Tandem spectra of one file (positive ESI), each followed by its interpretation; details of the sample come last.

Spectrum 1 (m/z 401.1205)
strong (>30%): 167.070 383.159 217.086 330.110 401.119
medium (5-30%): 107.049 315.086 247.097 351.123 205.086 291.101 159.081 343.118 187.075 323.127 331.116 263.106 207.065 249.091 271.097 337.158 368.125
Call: Ion C19H22NaO8+, likely [M+Na]+ of C19H22O8; structure open. Estimated probability 0.78. It comes off at 194 s.
Peak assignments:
107.049 = C7H7O+
159.081 = C11H11O+
167.070 = C9H11O3+
187.075 = C12H11O2+
205.086 = C12H13O3+
207.065 = C11H11O4+
217.086 = C13H13O3+
247.097 = C14H15O4+
249.091 = C17H13O2+
263.106 = C18H15O2+
271.097 = C16H15O4+
315.086 = C17H15O6+
330.110 = C18H18O6+•
331.116 = C16H20NaO6+
343.118 = C19H19O6+
401.119 = precursor

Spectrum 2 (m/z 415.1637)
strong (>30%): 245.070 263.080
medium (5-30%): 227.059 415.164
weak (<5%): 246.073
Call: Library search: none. Tentative formulas, best first: C17H27N4O6S+ (95% of fragment height). It comes off at 195 s.

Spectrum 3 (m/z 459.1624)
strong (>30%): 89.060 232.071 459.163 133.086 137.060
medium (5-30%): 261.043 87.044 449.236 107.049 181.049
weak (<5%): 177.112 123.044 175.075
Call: Tentatively COc1cc(C(O)C(CO)Oc2c(OC)cc(C=CCO)cc2OC)cc(OC)c1O (C22H28O9, [M+Na]+). Estimated probability 0.50. It comes off at 196 s.
Possible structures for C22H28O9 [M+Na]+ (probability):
COc1cc(C(O)C(CO)Oc2c(OC)cc(C=CCO)cc2OC)cc(OC)c1O (0.50)
other (0.50)
Peak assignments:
87.044 = C4H7O2+
89.060 = C4H9O2+
107.049 = C7H7O+
123.044 = C7H7O2+
133.086 = C6H13O3+
137.060 = C8H9O2+
175.075 = C11H11O2+
177.112 = C8H17O4+
181.049 = C9H9O4+
232.071 = C11H13NaO4+•
459.163 = precursor

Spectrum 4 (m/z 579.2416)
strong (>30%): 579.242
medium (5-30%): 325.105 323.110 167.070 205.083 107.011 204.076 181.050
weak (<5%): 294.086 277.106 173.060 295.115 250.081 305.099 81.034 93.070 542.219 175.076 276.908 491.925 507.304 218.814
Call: Ion C27H40NaO12+, likely [M+Na]+ of C27H40O12; structure open. A better scan would help confirm this. Estimated probability 0.82. It comes off at 196 s.
Peak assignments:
81.034 = C5H5O+
93.070 = C7H9+
107.011 = C4H4NaO2+
167.070 = C9H11O3+
173.060 = C11H9O2+
175.076 = C11H11O2+
181.050 = C9H9O4+
204.076 = C10H13NaO3+•
205.083 = C10H14NaO3+
277.106 = C15H17O5+
295.115 = C13H20NaO6+
305.099 = C14H18NaO6+
323.110 = C14H20NaO7+
325.105 = C17H18NaO5+
579.242 = precursor

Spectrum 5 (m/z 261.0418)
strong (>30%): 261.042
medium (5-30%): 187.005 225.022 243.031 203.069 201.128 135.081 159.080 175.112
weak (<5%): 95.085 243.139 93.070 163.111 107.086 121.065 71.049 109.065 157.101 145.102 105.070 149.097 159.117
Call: Probably not a sample metabolite as such: iron adduct ion, FeC9H17O5+. Estimated probability 0.73. It comes off at 197 s.

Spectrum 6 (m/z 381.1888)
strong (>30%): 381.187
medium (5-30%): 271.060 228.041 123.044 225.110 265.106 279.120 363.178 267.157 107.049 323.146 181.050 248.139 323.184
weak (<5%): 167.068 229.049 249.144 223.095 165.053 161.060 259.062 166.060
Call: Tentative composition C18H30NaO7+. A better scan would help confirm this. Estimated probability 0.71. It comes off at 197 s.
Peak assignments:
107.049 = C7H7O+
123.044 = C7H7O2+
161.060 = C10H9O2+
167.068 = C7H12NaO3+
181.050 = C9H9O4+
223.095 = C10H16NaO4+
225.110 = C10H18NaO4+
265.106 = C12H18NaO5+
267.157 = C13H24NaO4+
279.120 = C13H20NaO5+
323.146 = C15H24NaO6+
363.178 = C18H28NaO6+
381.187 = precursor

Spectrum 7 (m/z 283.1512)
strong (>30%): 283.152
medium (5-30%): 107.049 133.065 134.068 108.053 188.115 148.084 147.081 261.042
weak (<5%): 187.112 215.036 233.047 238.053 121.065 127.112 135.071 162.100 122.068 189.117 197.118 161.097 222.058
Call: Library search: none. No formula scored well. By mass alone: 127.112 C8H15O+. It comes off at 197 s.

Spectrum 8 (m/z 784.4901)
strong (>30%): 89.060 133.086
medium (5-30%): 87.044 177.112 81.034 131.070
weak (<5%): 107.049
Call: [M+NH4]+ of C34H70O18, probably HO-PEG17-OH, OCCOCCOCCOCCOCCOCCOCCOCCOCCOCCOCCOCCOCCOCCOCCOCCOCCO. Estimated probability 0.86. It comes off at 198 s.
Possible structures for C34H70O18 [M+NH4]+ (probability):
HO-PEG17-OH, OCCOCCOCCOCCOCCOCCOCCOCCOCCOCCOCCOCCOCCOCCOCCOCCOCCO (0.86)
other (0.14)
Peak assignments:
81.034 = C5H5O+
87.044 = C4H7O2+
89.060 = C4H9O2+ (*CCOCCO)
107.049 = C7H7O+
131.070 = C6H11O3+
133.086 = C6H13O3+ (*CCOCCOCCO)
177.112 = C8H17O4+ (*CCOCCOCCOCCO)

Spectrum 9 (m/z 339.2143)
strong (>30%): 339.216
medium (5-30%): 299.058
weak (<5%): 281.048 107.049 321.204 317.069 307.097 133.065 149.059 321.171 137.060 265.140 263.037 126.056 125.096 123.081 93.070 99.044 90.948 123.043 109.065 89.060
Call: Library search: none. No formula scored well. Mass differences fit H2O to 321.204. By mass alone: 126.056 C6H8NO2+, 125.096 C8H13O+, 123.081 C8H11O+, 109.065 C7H9O+, 107.049 C7H7O+, 99.044 C5H7O2+, 93.070 C7H9+, 89.060 C4H9O2+. Often a marker: 89.060 (polyethylene glycol unit); isomers are possible. It comes off at 198 s.

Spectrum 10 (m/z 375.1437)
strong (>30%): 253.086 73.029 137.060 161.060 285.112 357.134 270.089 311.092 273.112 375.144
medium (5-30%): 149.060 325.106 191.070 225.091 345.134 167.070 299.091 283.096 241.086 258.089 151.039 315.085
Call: [M+H]+ of C20H22O7; a weak lead is COc1cc(C2Oc3c(OC)cc(C(=O)CCO)cc3C2CO)ccc1O or something close to it. Estimated probability 0.51. It comes off at 199 s.
Possible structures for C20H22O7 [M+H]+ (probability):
COc1cc(C2Oc3c(OC)cc(C(=O)CCO)cc3C2CO)ccc1O (0.36)
other (0.64)
Peak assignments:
73.029 = C3H5O2+
137.060 = C8H9O2+
149.060 = C9H9O2+
151.039 = C8H7O3+
161.060 = C10H9O2+
167.070 = C9H11O3+
191.070 = C11H11O3+
225.091 = C15H13O2+
241.086 = C15H13O3+
253.086 = C16H13O3+
258.089 = C15H14O4+•
270.089 = C16H14O4+•
273.112 = C16H17O4+
283.096 = C17H15O4+
285.112 = C17H17O4+
299.091 = C17H15O5+
311.092 = C18H15O5+
315.085 = C17H15O6+
325.106 = C19H17O5+
345.134 = C19H21O6+
357.134 = C20H21O6+
375.144 = precursor

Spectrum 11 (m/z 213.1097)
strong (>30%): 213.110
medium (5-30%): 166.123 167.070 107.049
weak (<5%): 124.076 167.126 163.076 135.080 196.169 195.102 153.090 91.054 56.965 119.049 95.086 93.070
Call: Likely inorganic or metal-containing ion. A better scan would help confirm this. Estimated probability 0.78. It comes off at 199 s.

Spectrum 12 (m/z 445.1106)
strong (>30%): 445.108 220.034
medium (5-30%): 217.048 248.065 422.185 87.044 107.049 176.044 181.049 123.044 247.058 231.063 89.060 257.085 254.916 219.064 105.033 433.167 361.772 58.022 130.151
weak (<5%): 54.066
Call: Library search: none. Tentative formulas, best first: C20H22NaO10+ (72% of fragment height). By mass alone: 123.044 C7H7O2+, 107.049 C7H7O+, 89.060 C4H9O2+, 87.044 C4H7O2+. It comes off at 200 s.

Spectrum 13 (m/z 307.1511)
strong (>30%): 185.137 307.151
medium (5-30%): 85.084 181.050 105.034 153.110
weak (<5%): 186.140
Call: Tentative composition C15H24NaO5+. Another ion of the same compound would help confirm this. It comes off at 200 s.

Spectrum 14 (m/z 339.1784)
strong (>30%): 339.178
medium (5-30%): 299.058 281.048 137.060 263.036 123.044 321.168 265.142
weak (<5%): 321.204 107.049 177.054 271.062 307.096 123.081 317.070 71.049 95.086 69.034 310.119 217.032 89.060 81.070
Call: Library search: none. No formula scored well. Mass differences fit H2O to 321.168. By mass alone: 123.081 C8H11O+, 107.049 C7H7O+, 95.086 C7H11+, 89.060 C4H9O2+, 81.070 C6H9+, 71.049 C4H7O+, 69.034 C4H5O+. It comes off at 200 s.

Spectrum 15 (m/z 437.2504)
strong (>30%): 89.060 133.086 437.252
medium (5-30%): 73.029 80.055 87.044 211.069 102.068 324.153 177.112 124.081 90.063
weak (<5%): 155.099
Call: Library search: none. Tentative formulas, best first: C22H38NaO7+ (72% of fragment height). By mass alone: 133.086 C6H13O3+, 89.060 C4H9O2+, 87.044 C4H7O2+, 73.029 C3H5O2+. Often a marker: 133.086 (polyethylene glycol unit), 89.060 (polyethylene glycol unit); isomers are possible. It comes off at 202 s.

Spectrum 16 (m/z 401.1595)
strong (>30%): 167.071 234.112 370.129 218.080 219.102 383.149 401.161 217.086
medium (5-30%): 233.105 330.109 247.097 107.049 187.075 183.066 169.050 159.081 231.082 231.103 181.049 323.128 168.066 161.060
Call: Tentative composition C22H25O7+. Estimated probability 0.87. It comes off at 202 s.
Possible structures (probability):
syringaresinol, COc1cc(C2OCC3C(c4cc(OC)c(O)c(OC)c4)OCC23)cc(OC)c1O as [M+H-H2O]+ (0.26)
COc1cc(C2c3c(cc(OC)c(OC)c3OC)CC3COC(=O)C32)ccc1O as [M+H]+ (0.04)
other (0.70)
Peak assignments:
107.049 = C7H7O+
159.081 = C11H11O+
161.060 = C10H9O2+
167.071 = C9H11O3+
169.050 = C8H9O4+
181.049 = C9H9O4+
183.066 = C9H11O4+
187.075 = C12H11O2+
217.086 = C13H13O3+
219.102 = C13H15O3+
231.103 = C14H15O3+
247.097 = C14H15O4+
323.128 = C20H19O4+
330.109 = C18H18O6+•
383.149 = C22H23O6+
401.161 = precursor

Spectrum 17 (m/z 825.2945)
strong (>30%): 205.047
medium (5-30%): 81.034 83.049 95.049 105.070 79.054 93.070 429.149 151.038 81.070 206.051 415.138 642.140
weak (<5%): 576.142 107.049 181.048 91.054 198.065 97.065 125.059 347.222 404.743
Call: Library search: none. No formula scored well. By mass alone: 105.070 C8H9+, 95.049 C6H7O+, 93.070 C7H9+, 83.049 C5H7O+, 81.070 C6H9+, 81.034 C5H5O+, 79.054 C6H7+. It comes off at 202 s.

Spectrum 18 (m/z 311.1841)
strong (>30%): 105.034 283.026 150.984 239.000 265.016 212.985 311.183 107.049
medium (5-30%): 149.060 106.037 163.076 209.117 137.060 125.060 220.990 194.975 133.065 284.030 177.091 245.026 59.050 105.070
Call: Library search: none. No formula scored well. By mass alone: 125.060 C7H9O2+, 107.049 C7H7O+, 105.070 C8H9+, 59.050 C3H7O+. It comes off at 203 s.

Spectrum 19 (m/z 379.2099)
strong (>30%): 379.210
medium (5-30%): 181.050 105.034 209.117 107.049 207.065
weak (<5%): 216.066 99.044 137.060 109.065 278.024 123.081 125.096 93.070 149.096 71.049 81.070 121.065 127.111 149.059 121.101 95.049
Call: Tentative composition C17H27N6O4+. The call may need more than this one scan. Estimated probability 0.54. It comes off at 203 s.
Possible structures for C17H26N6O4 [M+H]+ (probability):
Arg-Gly-Phe, NC(N)=NCCCC(N)C(=O)NCC(=O)NC(Cc1ccccc1)C(=O)O (0.32)
other (0.68)
Peak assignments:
71.049 = C4H7O+
81.070 = C6H9+
93.070 = C7H9+
95.049 = C6H7O+
99.044 = C5H7O2+
105.034 = C7H5O+
107.049 = C7H7O+
109.065 = C7H9O+
121.065 = C8H9O+
121.101 = C9H13+
123.081 = C8H11O+
125.096 = C8H13O+
127.111 = C8H15O+
137.060 = C8H9O2+
149.059 = C9H9O2+
149.096 = C10H13O+
207.065 = C11H11O4+
209.117 = C12H17O3+
216.066 = C12H10NO3+
379.210 = precursor

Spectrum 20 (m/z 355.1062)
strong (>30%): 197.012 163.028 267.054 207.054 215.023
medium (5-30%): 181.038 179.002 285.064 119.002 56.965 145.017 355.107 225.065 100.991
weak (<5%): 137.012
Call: Likely metal adduct ion. Estimated probability 0.88. It comes off at 206 s.

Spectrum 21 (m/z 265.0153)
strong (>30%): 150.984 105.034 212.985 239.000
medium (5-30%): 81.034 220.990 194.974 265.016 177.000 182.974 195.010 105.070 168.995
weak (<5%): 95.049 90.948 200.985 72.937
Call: Probably not a sample metabolite as such: iron adduct ion, FeC11H13O4+. Estimated probability 0.84. It comes off at 206 s.

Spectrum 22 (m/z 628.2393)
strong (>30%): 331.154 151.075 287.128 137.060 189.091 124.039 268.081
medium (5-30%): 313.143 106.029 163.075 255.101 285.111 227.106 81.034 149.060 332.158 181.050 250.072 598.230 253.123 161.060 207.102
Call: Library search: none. Tentative formulas, best first: C32H38NO12+ (96% of fragment height). By mass alone: 124.039 C6H6NO2+, 81.034 C5H5O+. It comes off at 207 s.

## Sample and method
Instrument: Q Exactive
Run type: blank
Method: C18 RP-UHPLC Q Exactive positive
Dataset: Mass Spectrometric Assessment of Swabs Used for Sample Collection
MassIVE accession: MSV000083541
